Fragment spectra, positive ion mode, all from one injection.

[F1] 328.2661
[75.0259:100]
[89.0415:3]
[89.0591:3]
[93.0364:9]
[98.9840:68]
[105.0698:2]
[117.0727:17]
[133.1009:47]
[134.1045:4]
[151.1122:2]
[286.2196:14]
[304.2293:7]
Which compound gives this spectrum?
Neutral losses: C3H6 to 286.2196. Eluted at 210 s.

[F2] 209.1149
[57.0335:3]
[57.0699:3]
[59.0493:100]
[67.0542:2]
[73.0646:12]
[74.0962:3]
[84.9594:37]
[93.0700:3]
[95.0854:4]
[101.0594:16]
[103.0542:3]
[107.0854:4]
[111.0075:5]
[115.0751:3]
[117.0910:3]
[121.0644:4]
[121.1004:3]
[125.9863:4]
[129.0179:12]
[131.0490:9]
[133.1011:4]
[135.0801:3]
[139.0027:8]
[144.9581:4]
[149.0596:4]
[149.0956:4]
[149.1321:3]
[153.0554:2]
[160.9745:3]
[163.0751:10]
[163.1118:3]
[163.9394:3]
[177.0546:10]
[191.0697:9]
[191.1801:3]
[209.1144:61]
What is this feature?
Best ion formula, uncertain: C10H18NaO3+. The call may need more than this one scan. Estimated probability 0.69. Eluted at 213 s.
Peak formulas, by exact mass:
209.1144 = precursor
133.1011 = C10H13+
107.0854 = C8H11+
101.0594 = C5H9O2+
73.0646 = C4H9O+
59.0493 = C3H7O+

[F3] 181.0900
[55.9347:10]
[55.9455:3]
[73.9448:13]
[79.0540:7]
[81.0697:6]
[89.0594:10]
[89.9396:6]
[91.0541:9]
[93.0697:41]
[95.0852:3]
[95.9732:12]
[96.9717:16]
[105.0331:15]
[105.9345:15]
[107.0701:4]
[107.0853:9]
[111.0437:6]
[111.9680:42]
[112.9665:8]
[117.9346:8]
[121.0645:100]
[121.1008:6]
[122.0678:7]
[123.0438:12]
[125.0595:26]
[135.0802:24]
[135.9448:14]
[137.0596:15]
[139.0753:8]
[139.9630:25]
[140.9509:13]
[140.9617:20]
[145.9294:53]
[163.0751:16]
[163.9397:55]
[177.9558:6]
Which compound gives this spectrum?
Small ions: 121.1008 C9H13+, 107.0853 C8H11+, 89.0594 C4H9O2+. Eluted at 218 s.

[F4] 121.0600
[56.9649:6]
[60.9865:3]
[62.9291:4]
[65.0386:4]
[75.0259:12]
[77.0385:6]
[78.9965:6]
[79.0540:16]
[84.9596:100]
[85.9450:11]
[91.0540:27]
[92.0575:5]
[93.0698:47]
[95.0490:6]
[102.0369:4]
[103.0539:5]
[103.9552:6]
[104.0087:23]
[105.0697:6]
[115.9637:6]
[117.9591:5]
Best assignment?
No annotation. Eluted at 220 s.

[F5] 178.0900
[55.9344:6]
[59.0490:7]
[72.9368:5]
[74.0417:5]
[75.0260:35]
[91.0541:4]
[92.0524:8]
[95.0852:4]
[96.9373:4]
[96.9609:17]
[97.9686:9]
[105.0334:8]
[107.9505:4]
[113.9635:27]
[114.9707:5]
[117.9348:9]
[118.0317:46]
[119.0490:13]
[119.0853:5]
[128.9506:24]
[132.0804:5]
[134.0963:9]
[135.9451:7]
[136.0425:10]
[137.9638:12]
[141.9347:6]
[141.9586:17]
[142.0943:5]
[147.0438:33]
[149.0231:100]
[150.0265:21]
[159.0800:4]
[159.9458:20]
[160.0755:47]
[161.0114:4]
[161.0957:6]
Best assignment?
Small ions: 59.0490 C3H7O+. Eluted at 223 s.

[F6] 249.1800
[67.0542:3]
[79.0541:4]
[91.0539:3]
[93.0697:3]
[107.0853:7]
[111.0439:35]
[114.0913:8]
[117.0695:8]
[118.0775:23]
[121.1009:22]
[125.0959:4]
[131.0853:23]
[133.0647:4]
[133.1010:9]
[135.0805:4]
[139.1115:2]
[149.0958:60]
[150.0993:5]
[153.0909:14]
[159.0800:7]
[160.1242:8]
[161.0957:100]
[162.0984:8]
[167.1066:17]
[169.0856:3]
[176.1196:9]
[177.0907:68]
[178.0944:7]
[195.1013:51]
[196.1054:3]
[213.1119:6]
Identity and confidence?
Small ions: 114.0913 C6H12NO+. Eluted at 229 s.

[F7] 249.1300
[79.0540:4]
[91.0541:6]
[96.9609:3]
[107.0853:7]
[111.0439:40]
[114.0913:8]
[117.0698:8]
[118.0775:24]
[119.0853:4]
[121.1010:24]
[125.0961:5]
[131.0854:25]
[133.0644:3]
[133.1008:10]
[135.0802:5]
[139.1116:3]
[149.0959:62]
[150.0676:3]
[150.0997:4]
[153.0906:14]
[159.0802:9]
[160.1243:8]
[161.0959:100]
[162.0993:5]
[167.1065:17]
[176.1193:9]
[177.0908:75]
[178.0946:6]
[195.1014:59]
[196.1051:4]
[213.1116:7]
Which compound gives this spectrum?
Small ions: 149.0959 C10H13O+, 133.1008 C10H13+, 131.0854 C10H11+, 121.1010 C9H13+, 117.0698 C9H9+, 107.0853 C8H11+, 91.0541 C7H7+. Eluted at 230 s.

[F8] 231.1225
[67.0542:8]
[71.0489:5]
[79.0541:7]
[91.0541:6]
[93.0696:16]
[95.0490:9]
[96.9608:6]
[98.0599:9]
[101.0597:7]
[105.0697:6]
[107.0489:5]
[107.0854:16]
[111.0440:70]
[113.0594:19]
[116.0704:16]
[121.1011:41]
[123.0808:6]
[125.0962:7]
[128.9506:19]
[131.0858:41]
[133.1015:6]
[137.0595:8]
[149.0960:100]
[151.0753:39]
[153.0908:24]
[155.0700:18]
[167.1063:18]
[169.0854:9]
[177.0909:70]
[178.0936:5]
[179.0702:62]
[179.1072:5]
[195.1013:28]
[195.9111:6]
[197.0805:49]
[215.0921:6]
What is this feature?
Ion C11H19O5+, likely [M+H]+ of C11H18O5; structure open. Estimated probability 0.89. Eluted at 235 s.
Peak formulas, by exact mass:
215.0921 = C10H15O5+
197.0805 = C10H13O4+
195.1013 = C11H15O3+
179.0702 = C10H11O3+
177.0909 = C11H13O2+
169.0854 = C9H13O3+
167.1063 = C10H15O2+
155.0700 = C8H11O3+
153.0908 = C9H13O2+
151.0753 = C9H11O2+
149.0960 = C10H13O+
137.0595 = C8H9O2+
133.1015 = C10H13+
131.0858 = C10H11+
125.0962 = C8H13O+
123.0808 = C8H11O+
121.1011 = C9H13+
113.0594 = C6H9O2+
111.0440 = C6H7O2+
107.0854 = C8H11+
107.0489 = C7H7O+
105.0697 = C8H9+
101.0597 = C5H9O2+
95.0490 = C6H7O+
93.0696 = C7H9+
91.0541 = C7H7+
79.0541 = C6H7+
71.0489 = C4H7O+
67.0542 = C5H7+
Candidates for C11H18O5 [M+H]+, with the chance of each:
6-oxoundecanedioic acid, O=C(O)CCCCC(=O)CCCCC(=O)O, p=10%
other, p=90%

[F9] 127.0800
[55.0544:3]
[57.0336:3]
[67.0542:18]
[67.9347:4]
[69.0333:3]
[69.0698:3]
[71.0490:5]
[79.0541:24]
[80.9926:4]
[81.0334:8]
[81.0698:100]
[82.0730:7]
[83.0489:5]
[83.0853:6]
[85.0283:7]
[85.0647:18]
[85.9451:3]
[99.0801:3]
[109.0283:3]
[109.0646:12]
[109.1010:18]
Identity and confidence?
Unassigned. Eluted at 240 s.

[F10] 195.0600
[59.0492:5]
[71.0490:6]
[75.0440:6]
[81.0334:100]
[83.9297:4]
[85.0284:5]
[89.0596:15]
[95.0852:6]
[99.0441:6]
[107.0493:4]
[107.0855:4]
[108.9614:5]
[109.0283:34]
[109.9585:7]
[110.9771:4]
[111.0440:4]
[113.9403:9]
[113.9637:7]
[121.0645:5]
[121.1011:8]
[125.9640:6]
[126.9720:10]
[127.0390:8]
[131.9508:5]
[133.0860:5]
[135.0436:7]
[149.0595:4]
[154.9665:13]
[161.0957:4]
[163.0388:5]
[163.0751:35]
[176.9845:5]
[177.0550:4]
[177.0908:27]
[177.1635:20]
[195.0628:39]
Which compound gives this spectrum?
Small ions: 127.0390 C6H7O3+, 95.0852 C7H11+, 81.0334 C5H5O+. Eluted at 241 s.

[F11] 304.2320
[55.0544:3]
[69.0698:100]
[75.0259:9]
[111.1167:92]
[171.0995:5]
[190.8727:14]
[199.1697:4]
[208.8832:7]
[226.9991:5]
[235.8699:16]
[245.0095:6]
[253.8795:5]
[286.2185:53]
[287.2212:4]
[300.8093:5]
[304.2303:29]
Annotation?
Small ions: 111.1167 C8H15+, 69.0698 C5H9+. Eluted at 241 s.

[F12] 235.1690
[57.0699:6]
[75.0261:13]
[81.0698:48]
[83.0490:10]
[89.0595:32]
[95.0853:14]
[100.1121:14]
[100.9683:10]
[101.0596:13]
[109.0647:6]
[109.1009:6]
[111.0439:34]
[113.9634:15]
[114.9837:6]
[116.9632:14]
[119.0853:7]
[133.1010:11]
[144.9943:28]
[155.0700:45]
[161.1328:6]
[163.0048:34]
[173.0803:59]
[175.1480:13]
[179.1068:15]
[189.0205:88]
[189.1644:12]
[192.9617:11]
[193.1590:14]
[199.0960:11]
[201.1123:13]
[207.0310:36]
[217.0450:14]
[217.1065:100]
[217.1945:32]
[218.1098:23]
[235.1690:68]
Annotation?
Best ion formula, uncertain: C15H23O2+. Some main peaks are unassigned, so the spectrum may be mixed. Eluted at 245 s.

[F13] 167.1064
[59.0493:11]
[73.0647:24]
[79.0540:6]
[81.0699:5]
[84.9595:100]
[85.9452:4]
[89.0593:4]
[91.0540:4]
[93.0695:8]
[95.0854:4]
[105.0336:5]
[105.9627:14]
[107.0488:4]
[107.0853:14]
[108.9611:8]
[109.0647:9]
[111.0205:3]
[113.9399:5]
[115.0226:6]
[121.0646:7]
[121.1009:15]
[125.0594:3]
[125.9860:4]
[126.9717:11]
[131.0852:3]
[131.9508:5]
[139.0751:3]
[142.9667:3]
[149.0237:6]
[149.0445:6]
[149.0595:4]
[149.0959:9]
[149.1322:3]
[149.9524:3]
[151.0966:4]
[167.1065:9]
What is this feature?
Ion C10H15O2+, likely [M+H]+ of C10H14O2; structure open. Some main peaks are unassigned, so the spectrum may be mixed. Eluted at 246 s.

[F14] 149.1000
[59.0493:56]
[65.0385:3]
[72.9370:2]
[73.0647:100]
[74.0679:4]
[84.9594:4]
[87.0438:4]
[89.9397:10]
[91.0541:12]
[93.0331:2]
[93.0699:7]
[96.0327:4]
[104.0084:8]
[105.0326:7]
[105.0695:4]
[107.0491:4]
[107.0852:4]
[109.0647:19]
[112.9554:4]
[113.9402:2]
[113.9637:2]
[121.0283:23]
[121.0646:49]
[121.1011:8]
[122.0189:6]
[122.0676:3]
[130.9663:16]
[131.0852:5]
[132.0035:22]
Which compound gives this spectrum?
Small ions: 73.0647 C4H9O+, 59.0493 C3H7O+. Eluted at 248 s.

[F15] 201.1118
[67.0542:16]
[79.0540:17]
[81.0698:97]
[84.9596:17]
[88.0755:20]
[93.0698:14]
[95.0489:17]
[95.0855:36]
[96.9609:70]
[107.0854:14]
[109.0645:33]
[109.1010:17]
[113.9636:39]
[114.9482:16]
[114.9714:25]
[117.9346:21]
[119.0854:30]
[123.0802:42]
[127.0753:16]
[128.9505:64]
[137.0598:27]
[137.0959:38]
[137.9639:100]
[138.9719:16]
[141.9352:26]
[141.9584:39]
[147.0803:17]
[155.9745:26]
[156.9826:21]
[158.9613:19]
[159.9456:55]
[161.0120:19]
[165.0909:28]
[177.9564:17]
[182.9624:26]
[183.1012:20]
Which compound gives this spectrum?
Ion C10H17O4+, likely [M+H]+ of C10H16O4; structure open. Some main peaks are unassigned, so the spectrum may be mixed. Eluted at 268 s.

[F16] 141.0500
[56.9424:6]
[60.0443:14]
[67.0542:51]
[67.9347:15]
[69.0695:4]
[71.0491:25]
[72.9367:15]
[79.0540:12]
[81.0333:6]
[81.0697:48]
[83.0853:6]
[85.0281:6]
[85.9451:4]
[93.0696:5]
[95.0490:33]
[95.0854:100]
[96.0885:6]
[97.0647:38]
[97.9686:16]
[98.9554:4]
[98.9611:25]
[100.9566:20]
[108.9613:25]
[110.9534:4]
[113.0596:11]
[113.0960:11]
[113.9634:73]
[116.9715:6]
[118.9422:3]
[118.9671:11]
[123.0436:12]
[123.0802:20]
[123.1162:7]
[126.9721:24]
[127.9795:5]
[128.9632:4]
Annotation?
Small ions: 67.0542 C5H7+. Eluted at 269 s.

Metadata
Listed for the study as a whole: Bacteria, Fungi
Mass spectrometer: Q Exactive Plus
Study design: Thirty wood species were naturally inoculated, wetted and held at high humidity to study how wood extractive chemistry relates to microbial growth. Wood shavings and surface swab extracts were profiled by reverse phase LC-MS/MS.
Material: wood shavings extract
Extract: 50% methanol soak
Method: reverse phase LC-MS/MS, Q Exactive Plus
Project: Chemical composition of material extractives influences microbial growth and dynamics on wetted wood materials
